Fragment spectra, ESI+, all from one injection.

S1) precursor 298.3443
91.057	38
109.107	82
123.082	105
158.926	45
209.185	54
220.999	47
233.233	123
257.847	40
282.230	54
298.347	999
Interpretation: Tentative composition C20H44N+. This scan alone may not settle the call. Retention 276 s.

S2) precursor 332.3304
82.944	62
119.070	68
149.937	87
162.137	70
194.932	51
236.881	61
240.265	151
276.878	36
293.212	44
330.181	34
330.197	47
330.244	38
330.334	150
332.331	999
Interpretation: Tentative composition C23H42N+. Retention 285 s.

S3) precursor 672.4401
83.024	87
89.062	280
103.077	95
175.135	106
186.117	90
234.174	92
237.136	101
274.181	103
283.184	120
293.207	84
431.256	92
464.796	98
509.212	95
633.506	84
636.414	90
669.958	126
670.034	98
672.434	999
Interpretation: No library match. No formula scored well. Precursor loses 2 H2O to 636.414. Fragments with one fitting formula: 103.077 C5H11O2+, 83.024 C3H3N2O+. Retention 286 s.

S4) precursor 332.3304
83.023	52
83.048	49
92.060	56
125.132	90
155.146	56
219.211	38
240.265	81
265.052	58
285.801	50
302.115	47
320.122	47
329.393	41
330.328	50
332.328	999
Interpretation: Tentatively Benzyl-dimethyl-tetradecylammonium, CCCCCCCCCCCCCC[N+](C)(C)Cc1ccccc1 or a related isomer (C23H42N, [M]+). Retention 286 s.

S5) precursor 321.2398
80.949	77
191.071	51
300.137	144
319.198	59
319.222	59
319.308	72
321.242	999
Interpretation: Tentative composition C20H33O3+. This scan alone may not settle the call. Retention 287 s.

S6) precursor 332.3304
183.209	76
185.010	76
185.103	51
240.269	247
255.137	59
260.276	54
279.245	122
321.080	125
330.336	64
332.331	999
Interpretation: Tentatively Benzyl-dimethyl-tetradecylammonium, CCCCCCCCCCCCCC[N+](C)(C)Cc1ccccc1 or a related isomer (C23H42N, [M]+). Retention 287 s.

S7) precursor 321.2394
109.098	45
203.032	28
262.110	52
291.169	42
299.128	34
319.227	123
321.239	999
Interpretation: Tentative composition C20H33O3+. This scan alone may not settle the call. Retention 290 s.

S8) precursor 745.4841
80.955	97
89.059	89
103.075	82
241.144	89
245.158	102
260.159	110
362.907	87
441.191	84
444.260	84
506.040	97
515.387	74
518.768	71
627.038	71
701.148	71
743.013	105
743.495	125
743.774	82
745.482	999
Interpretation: Tentative composition C41H71NaO8P+. Another ion of the same compound would help confirm this. Retention 292 s.

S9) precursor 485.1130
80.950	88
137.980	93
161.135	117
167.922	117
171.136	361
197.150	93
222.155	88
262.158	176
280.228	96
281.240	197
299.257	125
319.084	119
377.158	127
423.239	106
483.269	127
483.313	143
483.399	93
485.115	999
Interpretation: Tentative composition C23H21F3N2NaO3S+. Another ion of the same compound would help confirm this. Retention 306 s.

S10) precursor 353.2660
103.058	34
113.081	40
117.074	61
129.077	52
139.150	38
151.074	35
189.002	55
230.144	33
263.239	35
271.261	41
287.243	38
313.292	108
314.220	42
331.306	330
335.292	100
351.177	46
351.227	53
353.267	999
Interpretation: Tentative composition C19H38NaO4+. Another ion of the same compound would help confirm this. Retention 311 s.

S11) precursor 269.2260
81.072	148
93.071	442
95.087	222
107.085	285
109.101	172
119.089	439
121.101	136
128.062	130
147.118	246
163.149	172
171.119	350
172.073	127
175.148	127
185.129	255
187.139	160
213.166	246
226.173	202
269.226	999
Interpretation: Tentative composition C20H29+. Retention 313 s.

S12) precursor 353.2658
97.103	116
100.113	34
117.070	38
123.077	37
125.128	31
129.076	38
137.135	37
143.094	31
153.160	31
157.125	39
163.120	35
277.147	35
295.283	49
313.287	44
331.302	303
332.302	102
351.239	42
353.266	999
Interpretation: Tentative composition C19H38NaO4+. Another ion of the same compound would help confirm this. Retention 313 s.

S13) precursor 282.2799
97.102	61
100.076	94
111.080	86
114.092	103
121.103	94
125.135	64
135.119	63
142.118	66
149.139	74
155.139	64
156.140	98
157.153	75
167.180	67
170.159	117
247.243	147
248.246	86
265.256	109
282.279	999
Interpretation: C18H36NO+; most likely C18H35NO as [M+H]+. No structure assigned. Retention 313 s.

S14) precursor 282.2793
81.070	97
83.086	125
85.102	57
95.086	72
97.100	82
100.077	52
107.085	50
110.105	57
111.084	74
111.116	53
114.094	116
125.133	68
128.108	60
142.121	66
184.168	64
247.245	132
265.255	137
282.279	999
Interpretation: Ion formula C18H36NO+; adduct and structure open. Retention 314 s.

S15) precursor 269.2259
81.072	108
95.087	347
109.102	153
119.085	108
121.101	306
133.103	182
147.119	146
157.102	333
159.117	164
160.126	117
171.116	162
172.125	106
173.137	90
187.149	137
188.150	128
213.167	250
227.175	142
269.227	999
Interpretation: Tentative composition C20H29+. Retention 314 s.

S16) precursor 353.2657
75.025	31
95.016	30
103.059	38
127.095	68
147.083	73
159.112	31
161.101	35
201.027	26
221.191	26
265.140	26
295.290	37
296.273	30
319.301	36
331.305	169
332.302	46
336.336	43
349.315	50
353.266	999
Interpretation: Ion formula C19H38NaO4+; adduct and structure open. Another ion of the same compound would help confirm this. Retention 316 s.

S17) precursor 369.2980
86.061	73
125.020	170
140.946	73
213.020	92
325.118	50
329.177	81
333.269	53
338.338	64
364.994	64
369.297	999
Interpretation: Tentative composition C20H42NaO4+. Another ion of the same compound would help confirm this. Retention 320 s.

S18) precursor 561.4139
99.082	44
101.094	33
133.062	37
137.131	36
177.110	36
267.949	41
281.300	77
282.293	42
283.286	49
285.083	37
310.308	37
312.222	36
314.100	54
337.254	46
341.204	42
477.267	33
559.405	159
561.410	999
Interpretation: Tentative composition C32H58NaO6+. This scan alone may not settle the call. Retention 321 s.

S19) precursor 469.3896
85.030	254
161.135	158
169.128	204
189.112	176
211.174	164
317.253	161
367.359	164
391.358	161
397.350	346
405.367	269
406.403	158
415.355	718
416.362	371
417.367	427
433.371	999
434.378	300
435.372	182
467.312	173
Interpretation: Tentative composition C28H53O5+. Retention 324 s.

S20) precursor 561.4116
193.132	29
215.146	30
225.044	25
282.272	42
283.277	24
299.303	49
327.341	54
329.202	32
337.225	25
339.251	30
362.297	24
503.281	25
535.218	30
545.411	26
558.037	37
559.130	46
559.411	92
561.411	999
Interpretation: Tentative composition C32H58NaO6+. This scan alone may not settle the call. Retention 325 s.

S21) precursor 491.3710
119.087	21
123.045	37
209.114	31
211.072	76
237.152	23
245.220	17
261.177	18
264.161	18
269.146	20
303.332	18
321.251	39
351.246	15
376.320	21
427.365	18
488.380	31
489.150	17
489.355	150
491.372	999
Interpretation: Tentative composition C30H51O5+. This scan alone may not settle the call. Retention 325 s.

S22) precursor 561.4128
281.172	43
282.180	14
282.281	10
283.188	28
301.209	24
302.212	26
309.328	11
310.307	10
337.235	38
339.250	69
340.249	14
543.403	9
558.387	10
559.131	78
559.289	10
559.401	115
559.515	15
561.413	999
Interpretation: Tentative composition C32H58NaO6+. This scan alone may not settle the call. Retention 325 s.

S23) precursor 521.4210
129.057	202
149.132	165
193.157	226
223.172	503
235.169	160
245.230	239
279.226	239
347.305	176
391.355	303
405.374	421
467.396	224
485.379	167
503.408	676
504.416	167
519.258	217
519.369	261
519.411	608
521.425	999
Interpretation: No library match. No formula scored well. Precursor loses H2O to 503.408. Fragments with one fitting formula: 149.132 C11H17+. Retention 326 s.

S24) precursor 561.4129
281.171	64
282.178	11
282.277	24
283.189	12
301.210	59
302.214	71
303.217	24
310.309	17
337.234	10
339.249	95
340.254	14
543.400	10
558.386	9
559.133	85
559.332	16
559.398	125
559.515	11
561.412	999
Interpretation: Tentative composition C32H58NaO6+. This scan alone may not settle the call. Retention 326 s.

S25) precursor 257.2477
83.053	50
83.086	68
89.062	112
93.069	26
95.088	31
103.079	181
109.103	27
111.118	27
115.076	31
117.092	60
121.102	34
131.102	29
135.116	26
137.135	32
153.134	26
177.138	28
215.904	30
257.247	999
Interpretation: C16H33O2+; most likely C16H32O2 as [M+H]+. No structure assigned. Retention 327 s.

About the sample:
Sample origin: Homo sapiens
Acquired on: maXis
Dataset: DrugMetabolism
